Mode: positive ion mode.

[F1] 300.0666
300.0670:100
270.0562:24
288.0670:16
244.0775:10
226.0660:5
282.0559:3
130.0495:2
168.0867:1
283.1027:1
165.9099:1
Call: Precursor loses H2O to 282.0559, CH2O to 270.0562, C2H2O3 to 226.0660. RT 154 s.

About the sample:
Organism or sample type: Homo sapiens
Sample: method: LC-MS/MS positive, data-dependent MS2 setting IE2; material: meconium
Title: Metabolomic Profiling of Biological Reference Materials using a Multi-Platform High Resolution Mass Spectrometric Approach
